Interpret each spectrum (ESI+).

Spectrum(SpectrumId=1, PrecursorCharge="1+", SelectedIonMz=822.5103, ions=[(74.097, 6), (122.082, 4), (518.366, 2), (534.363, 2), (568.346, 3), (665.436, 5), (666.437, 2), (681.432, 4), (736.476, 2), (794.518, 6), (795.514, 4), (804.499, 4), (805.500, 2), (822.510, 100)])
Best ion formula, uncertain: C42H69N7NaO8+. Another ion of the same compound would help confirm this. Observed at 8.2 min.
Fragment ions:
822.510: C42H69N7NaO8+ precursor
804.499: C42H67N7NaO7+
665.436: C35H58N6NaO5+
568.346: C26H46N7O7+
122.082: C4H12NO3+
74.097: C4H12N+

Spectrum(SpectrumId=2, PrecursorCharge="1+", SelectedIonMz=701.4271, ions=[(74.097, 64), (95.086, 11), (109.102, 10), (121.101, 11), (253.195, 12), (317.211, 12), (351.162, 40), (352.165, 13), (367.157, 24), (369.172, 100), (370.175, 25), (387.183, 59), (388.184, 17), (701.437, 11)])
Low-mass fragments fit 109.102 C8H13+, 95.086 C7H11+. Observed at 8.2 min.

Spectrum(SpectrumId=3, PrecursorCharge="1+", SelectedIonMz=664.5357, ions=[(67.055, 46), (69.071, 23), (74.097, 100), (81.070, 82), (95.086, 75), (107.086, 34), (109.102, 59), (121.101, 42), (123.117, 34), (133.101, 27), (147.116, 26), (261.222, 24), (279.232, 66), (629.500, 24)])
Ion formula C36H74NO9+; adduct and structure open. A better scan would help confirm this. Observed at 8.2 min.
Fragment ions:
629.500: C36H69O8+
279.232: C18H31O2+
261.222: C18H29O+
109.102: C8H13+
107.086: C8H11+
95.086: C7H11+
81.070: C6H9+
69.071: C5H9+
67.055: C5H7+

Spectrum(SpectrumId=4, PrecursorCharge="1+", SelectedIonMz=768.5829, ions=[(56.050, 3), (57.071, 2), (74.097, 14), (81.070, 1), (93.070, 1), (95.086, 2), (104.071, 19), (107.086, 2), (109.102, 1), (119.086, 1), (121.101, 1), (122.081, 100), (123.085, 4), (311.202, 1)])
Low-mass fragments fit 122.081 C4H12NO3+, 104.071 C4H10NO2+. Observed at 8.2 min.

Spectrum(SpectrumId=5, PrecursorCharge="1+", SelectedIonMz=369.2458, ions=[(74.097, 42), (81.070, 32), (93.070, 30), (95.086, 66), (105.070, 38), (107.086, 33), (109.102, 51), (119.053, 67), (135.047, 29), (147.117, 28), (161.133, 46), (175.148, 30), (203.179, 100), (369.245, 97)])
Best ion formula, uncertain: C21H37O3S+. Observed at 8.2 min.
Fragment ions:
369.245: C21H37O3S+ precursor
203.179: C15H23+
175.148: C13H19+
161.133: C12H17+
135.047: C5H11O2S+
119.053: C5H11OS+
109.102: C8H13+
107.086: C8H11+
105.070: C8H9+
95.086: C7H11+
93.070: C7H9+
81.070: C6H9+

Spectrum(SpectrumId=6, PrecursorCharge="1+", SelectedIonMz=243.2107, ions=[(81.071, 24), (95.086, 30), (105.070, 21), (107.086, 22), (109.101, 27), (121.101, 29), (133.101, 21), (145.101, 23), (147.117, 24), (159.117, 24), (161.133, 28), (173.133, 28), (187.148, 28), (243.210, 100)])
Mass differences fit C4H8 to 187.148. Low-mass fragments fit 173.133 C13H17+, 161.133 C12H17+, 109.101 C8H13+, 107.086 C8H11+, 105.070 C8H9+, 95.086 C7H11+. Observed at 8.2 min.

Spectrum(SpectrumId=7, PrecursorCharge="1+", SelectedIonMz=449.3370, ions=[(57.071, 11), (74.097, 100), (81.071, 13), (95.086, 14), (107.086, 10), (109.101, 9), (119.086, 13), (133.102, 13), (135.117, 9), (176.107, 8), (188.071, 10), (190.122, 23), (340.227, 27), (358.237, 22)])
Best ion formula, uncertain: C26H45N2O4+. Another ion of the same compound would help confirm this. Observed at 8.3 min.
Fragment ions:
190.122: C12H16NO+
188.071: C11H10NO2+
176.107: C11H14NO+
119.086: C9H11+
109.101: C8H13+
107.086: C8H11+
95.086: C7H11+
81.071: C6H9+
74.097: C4H12N+
57.071: C4H9+

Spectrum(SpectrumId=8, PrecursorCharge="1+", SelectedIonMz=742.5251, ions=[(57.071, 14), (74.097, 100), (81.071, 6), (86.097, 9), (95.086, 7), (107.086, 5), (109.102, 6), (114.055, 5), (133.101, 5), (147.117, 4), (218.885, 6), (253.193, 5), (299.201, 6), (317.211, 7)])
Low-mass fragments fit 114.055 C5H8NO2+, 109.102 C8H13+, 107.086 C8H11+, 95.086 C7H11+. Observed at 8.3 min.

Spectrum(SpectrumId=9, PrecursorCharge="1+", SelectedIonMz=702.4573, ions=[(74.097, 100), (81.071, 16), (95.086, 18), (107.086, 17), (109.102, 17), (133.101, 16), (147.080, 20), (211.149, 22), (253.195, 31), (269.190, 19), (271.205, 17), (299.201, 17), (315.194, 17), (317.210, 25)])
Best ion formula, uncertain: C40H64NO9+. Observed at 8.3 min.
Fragment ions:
299.201: C20H27O2+
269.190: C19H25O+
253.195: C19H25+
211.149: C16H19+
147.080: C10H11O+
109.102: C8H13+
107.086: C8H11+
95.086: C7H11+
81.071: C6H9+

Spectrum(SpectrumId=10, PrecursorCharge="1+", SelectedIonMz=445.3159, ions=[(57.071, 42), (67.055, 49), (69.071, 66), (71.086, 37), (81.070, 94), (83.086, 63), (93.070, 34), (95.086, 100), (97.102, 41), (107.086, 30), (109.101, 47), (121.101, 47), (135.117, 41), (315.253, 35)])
Best ion formula, uncertain: C24H45O7+. Observed at 8.3 min.
Fragment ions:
315.253: C18H35O4+
109.101: C8H13+
107.086: C8H11+
97.102: C7H13+
95.086: C7H11+
93.070: C7H9+
83.086: C6H11+
81.070: C6H9+
71.086: C5H11+
69.071: C5H9+
67.055: C5H7+
57.071: C4H9+

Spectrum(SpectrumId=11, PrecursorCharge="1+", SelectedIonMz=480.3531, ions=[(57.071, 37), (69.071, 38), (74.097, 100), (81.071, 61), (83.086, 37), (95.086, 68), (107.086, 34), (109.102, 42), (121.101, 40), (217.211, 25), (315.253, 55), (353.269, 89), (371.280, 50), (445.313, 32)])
Ranked ion formulas (unconfirmed): C24H50NO8+, score 0.57. Under C24H50NO8+: fragments: 371.280 C21H39O5+, 353.269 C21H37O4+, 315.253 C18H35O4+, 109.102 C8H13+, 107.086 C8H11+, 95.086 C7H11+, 83.086 C6H11+, 81.071 C6H9+, 69.071 C5H9+, 57.071 C4H9+. Observed at 8.3 min.

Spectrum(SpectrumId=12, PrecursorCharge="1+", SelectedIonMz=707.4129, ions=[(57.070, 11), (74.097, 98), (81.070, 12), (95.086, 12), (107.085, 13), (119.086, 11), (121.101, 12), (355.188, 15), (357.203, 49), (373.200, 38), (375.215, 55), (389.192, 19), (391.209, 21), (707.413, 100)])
C40H60NaO9+; most likely C40H60O9 as [M+Na]+. No structure assigned. Observed at 8.3 min.
Fragment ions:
707.413: C40H60NaO9+ precursor
391.209: C20H32NaO6+
375.215: C20H32NaO5+
373.200: C20H30NaO5+
357.203: C20H30NaO4+
355.188: C20H28NaO4+
119.086: C9H11+
107.085: C8H11+
95.086: C7H11+
81.070: C6H9+
57.070: C4H9+

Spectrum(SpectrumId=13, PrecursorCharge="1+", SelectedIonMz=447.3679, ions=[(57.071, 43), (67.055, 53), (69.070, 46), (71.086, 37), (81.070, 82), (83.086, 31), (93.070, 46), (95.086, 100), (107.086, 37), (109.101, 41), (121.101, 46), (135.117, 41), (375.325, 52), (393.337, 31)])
C25H51O6+; most likely C25H50O6 as [M+H]+. No structure assigned. Observed at 8.3 min.
Fragment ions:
393.337: C25H45O3+
375.325: C25H43O2+
109.101: C8H13+
107.086: C8H11+
95.086: C7H11+
93.070: C7H9+
83.086: C6H11+
81.070: C6H9+
71.086: C5H11+
69.070: C5H9+
67.055: C5H7+
57.071: C4H9+

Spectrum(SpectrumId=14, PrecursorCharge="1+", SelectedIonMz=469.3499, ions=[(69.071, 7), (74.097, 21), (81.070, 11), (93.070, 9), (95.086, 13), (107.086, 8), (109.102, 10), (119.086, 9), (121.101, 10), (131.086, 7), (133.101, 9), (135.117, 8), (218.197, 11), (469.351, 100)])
Low-mass fragments fit 131.086 C10H11+, 119.086 C9H11+, 109.102 C8H13+, 107.086 C8H11+, 95.086 C7H11+, 93.070 C7H9+, 81.070 C6H9+. Observed at 8.3 min.

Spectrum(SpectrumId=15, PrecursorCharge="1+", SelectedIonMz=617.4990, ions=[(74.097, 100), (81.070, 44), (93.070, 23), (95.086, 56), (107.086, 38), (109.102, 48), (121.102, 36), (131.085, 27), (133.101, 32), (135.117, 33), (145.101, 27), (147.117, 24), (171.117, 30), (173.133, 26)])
Low-mass fragments fit 173.133 C13H17+, 171.117 C13H15+, 109.102 C8H13+, 107.086 C8H11+, 95.086 C7H11+, 93.070 C7H9+, 81.070 C6H9+. Observed at 8.3 min.

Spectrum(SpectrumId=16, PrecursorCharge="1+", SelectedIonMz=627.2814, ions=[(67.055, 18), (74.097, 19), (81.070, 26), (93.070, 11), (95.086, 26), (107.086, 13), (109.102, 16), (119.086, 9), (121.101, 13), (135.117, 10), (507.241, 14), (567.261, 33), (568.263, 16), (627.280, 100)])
C35H39N4O7+; most likely C35H38N4O7 as [M+H]+. No structure assigned. A better scan would help confirm this. Observed at 8.3 min.
Fragment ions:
627.280: C35H39N4O7+ precursor
567.261: C33H35N4O5+
507.241: C33H33NO4+•
119.086: C9H11+
109.102: C8H13+
107.086: C8H11+
95.086: C7H11+
93.070: C7H9+
81.070: C6H9+
74.097: C4H12N+
67.055: C5H7+
Chance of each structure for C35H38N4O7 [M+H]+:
CCC1c2cc3[nH]c4c(c3C)C(=O)C(O)(C(=O)OC)c4c3nc(cc4[nH]c(cc(n2)C1C)c(C(C)=O)c4C)C(C)C3CCC(=O)O 0.30
other 0.70

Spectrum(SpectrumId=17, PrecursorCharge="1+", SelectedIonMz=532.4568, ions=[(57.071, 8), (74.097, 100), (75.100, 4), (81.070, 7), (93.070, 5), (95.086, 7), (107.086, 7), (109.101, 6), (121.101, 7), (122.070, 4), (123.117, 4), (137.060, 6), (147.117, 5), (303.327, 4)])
Low-mass fragments fit 137.060 C8H9O2+, 109.101 C8H13+, 107.086 C8H11+, 95.086 C7H11+, 81.070 C6H9+. Observed at 8.4 min.

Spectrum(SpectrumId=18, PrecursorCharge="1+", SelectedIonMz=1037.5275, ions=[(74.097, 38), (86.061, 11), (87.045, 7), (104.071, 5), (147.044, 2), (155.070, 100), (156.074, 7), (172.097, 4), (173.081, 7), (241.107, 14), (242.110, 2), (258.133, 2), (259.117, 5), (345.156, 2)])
Low-mass fragments fit 173.081 C8H13O4+, 155.070 C8H11O3+, 104.071 C4H10NO2+, 87.045 C4H7O2+, 86.061 C4H8NO+. Observed at 8.4 min.

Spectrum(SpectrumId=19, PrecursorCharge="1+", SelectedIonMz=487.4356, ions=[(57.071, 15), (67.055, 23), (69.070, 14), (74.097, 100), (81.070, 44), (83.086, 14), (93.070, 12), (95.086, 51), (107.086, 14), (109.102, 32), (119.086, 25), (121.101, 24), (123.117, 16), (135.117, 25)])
Low-mass fragments fit 119.086 C9H11+, 109.102 C8H13+, 107.086 C8H11+, 95.086 C7H11+, 93.070 C7H9+, 81.070 C6H9+. Observed at 8.4 min.

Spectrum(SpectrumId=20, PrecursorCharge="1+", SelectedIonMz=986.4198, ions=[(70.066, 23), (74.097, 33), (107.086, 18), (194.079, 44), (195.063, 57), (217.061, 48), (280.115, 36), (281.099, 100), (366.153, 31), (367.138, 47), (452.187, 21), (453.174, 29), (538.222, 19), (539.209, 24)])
Low-mass fragments fit 107.086 C8H11+, 70.066 C4H8N+. Observed at 8.4 min.

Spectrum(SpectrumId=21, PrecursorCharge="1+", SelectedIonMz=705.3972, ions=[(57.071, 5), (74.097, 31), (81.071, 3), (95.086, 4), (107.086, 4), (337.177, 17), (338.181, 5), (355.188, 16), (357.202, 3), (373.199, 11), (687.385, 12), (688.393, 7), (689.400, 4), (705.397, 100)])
Low-mass fragments fit 107.086 C8H11+, 95.086 C7H11+. Observed at 8.4 min.

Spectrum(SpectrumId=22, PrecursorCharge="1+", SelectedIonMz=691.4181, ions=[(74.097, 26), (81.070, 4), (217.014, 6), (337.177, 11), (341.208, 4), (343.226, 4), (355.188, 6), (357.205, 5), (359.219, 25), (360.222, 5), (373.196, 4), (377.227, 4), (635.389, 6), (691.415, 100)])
No annotation. Observed at 8.4 min.

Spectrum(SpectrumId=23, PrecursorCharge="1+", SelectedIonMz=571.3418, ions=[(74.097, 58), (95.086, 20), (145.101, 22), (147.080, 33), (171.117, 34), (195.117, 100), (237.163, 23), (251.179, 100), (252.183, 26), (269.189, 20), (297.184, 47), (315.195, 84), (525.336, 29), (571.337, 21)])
Mass differences fit CH2O2 to 525.336. Low-mass fragments fit 171.117 C13H15+, 147.080 C10H11O+, 95.086 C7H11+. Observed at 8.4 min.

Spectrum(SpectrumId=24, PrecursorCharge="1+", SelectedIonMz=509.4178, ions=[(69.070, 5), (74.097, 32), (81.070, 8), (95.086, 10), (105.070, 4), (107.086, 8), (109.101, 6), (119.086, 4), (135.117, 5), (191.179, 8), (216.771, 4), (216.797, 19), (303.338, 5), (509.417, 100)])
Low-mass fragments fit 119.086 C9H11+, 109.101 C8H13+, 107.086 C8H11+, 105.070 C8H9+, 81.070 C6H9+. Observed at 8.4 min.

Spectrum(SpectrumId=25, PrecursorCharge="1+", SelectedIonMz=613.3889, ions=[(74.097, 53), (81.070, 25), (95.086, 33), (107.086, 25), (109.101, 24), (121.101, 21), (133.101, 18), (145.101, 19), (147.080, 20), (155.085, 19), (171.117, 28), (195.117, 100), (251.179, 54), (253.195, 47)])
Low-mass fragments fit 171.117 C13H15+, 147.080 C10H11O+, 109.101 C8H13+, 107.086 C8H11+, 95.086 C7H11+, 81.070 C6H9+. Observed at 8.4 min.

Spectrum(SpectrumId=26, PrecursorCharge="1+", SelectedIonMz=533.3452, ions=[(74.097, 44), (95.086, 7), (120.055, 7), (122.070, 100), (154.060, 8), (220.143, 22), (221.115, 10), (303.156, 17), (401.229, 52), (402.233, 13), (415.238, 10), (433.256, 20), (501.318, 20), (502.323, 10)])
Low-mass fragments fit 95.086 C7H11+. Observed at 8.4 min.

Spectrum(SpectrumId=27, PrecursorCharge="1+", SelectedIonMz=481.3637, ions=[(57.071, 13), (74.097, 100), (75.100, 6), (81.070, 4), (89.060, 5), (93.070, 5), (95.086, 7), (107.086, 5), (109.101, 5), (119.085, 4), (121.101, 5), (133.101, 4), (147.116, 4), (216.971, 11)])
Best ion formula, uncertain: C27H49N2O5+. Another ion of the same compound would help confirm this. Observed at 8.4 min.
Fragment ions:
119.085: C9H11+
109.101: C8H13+
107.086: C8H11+
95.086: C7H11+
93.070: C7H9+
81.070: C6H9+
74.097: C4H12N+
57.071: C4H9+

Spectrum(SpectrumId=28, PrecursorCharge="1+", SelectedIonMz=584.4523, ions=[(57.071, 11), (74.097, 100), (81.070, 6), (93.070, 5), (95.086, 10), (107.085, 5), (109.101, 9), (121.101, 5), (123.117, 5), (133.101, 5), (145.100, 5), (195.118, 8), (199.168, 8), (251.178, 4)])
Low-mass fragments fit 109.101 C8H13+, 107.085 C8H11+, 95.086 C7H11+, 93.070 C7H9+, 81.070 C6H9+. Observed at 8.4 min.

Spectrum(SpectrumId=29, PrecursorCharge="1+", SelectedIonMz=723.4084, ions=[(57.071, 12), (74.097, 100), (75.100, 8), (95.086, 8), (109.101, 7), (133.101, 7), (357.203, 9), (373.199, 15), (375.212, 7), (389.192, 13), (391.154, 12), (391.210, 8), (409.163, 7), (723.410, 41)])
Low-mass fragments fit 109.101 C8H13+, 95.086 C7H11+. Observed at 8.5 min.

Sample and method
Source given for the study: environmental samples
MS platform: Q Exactive HF
Preparation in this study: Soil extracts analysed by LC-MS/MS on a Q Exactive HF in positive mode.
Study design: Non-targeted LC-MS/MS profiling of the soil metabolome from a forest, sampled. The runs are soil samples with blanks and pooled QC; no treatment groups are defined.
Method: positive mode LC-MS/MS, Q Exactive HF
Material: forest soil
Setting: forest
Project: Tuebingen Forest Soil Meta-Metabolome
Repository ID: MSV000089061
